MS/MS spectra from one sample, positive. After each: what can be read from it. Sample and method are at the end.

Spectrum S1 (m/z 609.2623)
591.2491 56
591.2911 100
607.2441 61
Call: Ion formula probably C32H42NaO10+. A better scan would help confirm this. RT = 20.1 min

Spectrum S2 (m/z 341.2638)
69.0689 30 C5H9+
81.0694 60 C6H9+
83.0844 44 C6H11+
93.0705 52 C7H9+
95.0858 100 C7H11+
107.0862 56 C8H11+
109.1001 95 C8H13+
119.0844 38 C9H11+
121.1005 72 C9H13+
123.1165 73 C9H15+
133.1016 34 C10H13+
135.1159 35 C10H15+
145.1012 25 C11H13+
149.1348 36
161.1303 32
175.1471 27 C13H19+
303.2282 35
304.2305 27
Call: The ion is C20H37O4+. A better scan would help confirm this. (p = 0.97). RT = 13.1 min

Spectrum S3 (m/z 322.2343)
69.0692 39 C5H9+
79.0535 33 C6H7+
81.0696 70 C6H9+
93.0694 55 C7H9+
95.0856 100 C7H11+
105.0694 56 C8H9+
107.0853 55 C8H11+
109.1013 60 C8H13+
119.0852 42 C9H11+
121.1006 40 C9H13+
123.0799 33 C8H11O+
123.1165 41 C9H15+
131.0861 28 C10H11+
133.1005 42 C10H13+
135.1158 33 C10H15+
145.0996 31 C11H13+
147.1164 28 C11H15+
159.1159 33 C12H15+
Call: Ion formula probably C19H32NO3+. (p = 0.86). RT = 13.2 min.
Chance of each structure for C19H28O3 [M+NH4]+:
- 7a hydroxy dhea, CC12CCC3C(C(O)C=C4CC(O)CCC43C)C1CCC2=O, p=0.10
- 4,5-Epoxy-17beta-hydroxy-5-androstan-3-one, CC12CCC3C(CCC45OC4C(=O)CCC35C)C1CCC2O, p=0.03
- not listed, p=0.87

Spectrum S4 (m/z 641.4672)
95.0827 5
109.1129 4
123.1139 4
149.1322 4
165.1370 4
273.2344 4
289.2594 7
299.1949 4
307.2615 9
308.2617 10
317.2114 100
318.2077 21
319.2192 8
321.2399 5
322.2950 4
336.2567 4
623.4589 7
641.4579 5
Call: Ion formula probably C40H63O6+. What was isolated is the M+2 isotope of that ion. (p = 0.57). RT = 22.9 min

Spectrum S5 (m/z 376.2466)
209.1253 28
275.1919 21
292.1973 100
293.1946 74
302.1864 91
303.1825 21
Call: Ion formula probably C22H34NO4+. A better scan would help confirm this. RT = 12.8 min

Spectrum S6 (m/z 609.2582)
459.2184 7
531.2378 10
550.2499 6
559.2238 9
591.2604 100 C32H40NaO9+ (loss of H2O)
592.2653 42
593.2753 15
Call: Ion formula probably C32H42NaO10+. A better scan would help confirm this. (p = 0.65). RT = 20.7 min

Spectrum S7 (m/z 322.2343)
69.0691 44 C5H9+
81.0697 77 C6H9+
83.0850 33 C6H11+
91.0540 31 C7H7+
93.0702 57 C7H9+
95.0853 100 C7H11+
105.0703 44 C8H9+
107.0858 59 C8H11+
109.1003 55 C8H13+
119.0846 50 C9H11+
121.1013 42 C9H13+
123.0797 34 C8H11O+
123.1162 49 C9H15+
131.0852 33 C10H11+
133.1009 44 C10H13+
135.1164 32 C10H15+
145.1000 36 C11H13+
159.1168 31 C12H15+
Call: Ion formula probably C19H32NO3+. (p = 0.82). RT = 13.2 min

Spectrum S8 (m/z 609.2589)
397.8909 5
500.4417 5
512.0876 6
531.2481 13
532.2330 10
549.2457 10 C30H38NaO8+ (loss of C2H4O2)
555.8710 5
559.2302 8
591.2596 100 C32H40NaO9+ (loss of H2O)
592.2637 30
592.4161 5
593.2529 10
593.3170 8
Call: Ion formula probably C32H42NaO10+. A better scan would help confirm this. (p = 0.70). RT = 20.6 min

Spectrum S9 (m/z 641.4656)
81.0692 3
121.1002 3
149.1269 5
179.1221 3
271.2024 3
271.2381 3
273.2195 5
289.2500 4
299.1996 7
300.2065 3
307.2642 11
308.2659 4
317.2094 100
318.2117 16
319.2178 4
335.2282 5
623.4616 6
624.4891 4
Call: Ion formula probably C40H63O6+. What was isolated is the M+2 isotope of that ion. (p = 0.52). RT = 22.9 min

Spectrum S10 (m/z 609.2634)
519.5701 1
521.2429 1 C27H37O10+ (loss of C5H5Na)
531.2442 1
532.2415 1
549.2812 1
550.2503 1
559.2347 1
577.2253 1
591.2563 12 C32H40NaO9+ (loss of H2O)
592.2582 6
592.4404 1
609.2667 100 precursor
Call: Ion formula probably C32H42NaO10+. A better scan would help confirm this. (p = 0.74). RT = 20.7 min

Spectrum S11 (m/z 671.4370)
81.0605 5
136.0659 5
249.2269 5
277.1760 5
287.2032 5 C19H27O2+
297.1829 5 C20H25O2+
301.2162 7 C20H29O2+
303.2856 7 C18H39O3+
315.1915 5 C20H27O3+
317.2088 14 C20H29O3+
317.2505 10 C21H33O2+
319.2274 14 C20H31O3+
335.2194 21 C20H31O4+
337.2350 100 C20H33O4+
338.2386 25
339.2521 21 C20H35O4+
380.6770 5
Call: Ion formula probably C36H63O11+. (p = 0.62). RT = 18.4 min

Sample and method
Organism: Eremophila granitica
Instrument: micrOTOF-Q II
Study design: Leaf extracts of 291 species and subspecies of the plant tribe Myoporeae, mainly Eremophila, were profiled by untargeted LC-MS/MS to build a molecular network of chemical diversity. Samples are grouped by phylogenetic clade, leaf traits, pollination, distribution and traditional use. Pooled QC samples are included.
Sample metadata: phylogenetic clade: h12; material: leaf extract; setting: eremean
Study: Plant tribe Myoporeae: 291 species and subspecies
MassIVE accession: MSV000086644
